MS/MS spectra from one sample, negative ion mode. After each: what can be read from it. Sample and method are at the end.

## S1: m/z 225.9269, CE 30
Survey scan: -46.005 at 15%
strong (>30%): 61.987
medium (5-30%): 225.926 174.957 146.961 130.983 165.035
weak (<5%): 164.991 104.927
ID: Reads as inorganic or metal-containing ion. A better scan would help confirm this. Confidence 0.78. tR 8.2 min.

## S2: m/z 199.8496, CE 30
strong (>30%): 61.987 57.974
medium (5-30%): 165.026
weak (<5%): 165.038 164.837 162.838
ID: Reads as inorganic or metal-containing ion. A better scan would help confirm this. Confidence 0.78. The spectrum may be mixed. tR 8.3 min.

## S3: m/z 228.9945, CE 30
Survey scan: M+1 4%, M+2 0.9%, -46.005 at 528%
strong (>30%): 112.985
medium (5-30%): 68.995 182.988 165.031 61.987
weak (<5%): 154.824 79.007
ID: Ion formula C4H3F6O4-; adduct and structure open. A better scan would help confirm this. tR 8.3 min.

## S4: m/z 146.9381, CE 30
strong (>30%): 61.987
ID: Reads as inorganic or metal-containing ion. A better scan would help confirm this. Confidence 0.72. The spectrum may be mixed. tR 8.3 min.

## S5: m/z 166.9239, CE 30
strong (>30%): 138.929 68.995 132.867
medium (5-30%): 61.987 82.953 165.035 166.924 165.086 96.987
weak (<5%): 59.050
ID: Reads as inorganic or metal-containing ion. Confidence 0.80. tR 8.4 min.

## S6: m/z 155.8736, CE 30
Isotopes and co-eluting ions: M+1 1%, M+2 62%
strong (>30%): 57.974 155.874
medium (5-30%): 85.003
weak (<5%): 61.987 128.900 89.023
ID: Reads as inorganic or metal-containing ion. Confidence 0.80. tR 8.4 min.

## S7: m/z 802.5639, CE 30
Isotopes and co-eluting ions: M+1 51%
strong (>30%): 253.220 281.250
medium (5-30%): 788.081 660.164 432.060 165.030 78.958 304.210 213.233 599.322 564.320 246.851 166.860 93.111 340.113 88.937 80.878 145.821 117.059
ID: Tentative composition C43H81NO10P-. A better scan would help confirm this. tR 8.4 min.

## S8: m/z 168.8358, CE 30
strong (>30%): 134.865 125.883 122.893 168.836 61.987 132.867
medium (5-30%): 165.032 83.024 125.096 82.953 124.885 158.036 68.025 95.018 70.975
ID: Reads as inorganic or metal-containing ion. Confidence 0.80. tR 8.4 min.

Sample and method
Source: Homo sapiens
Instrument: Thermo Q Exactive Orbitrap
Run details: method: negative mode, reversed phase; material: cultured cells; strain: 5637 bladder cancer cell line; time: 24 h; treatment: Hypoxia plus glucose restriction; sample source: T24 cells
Data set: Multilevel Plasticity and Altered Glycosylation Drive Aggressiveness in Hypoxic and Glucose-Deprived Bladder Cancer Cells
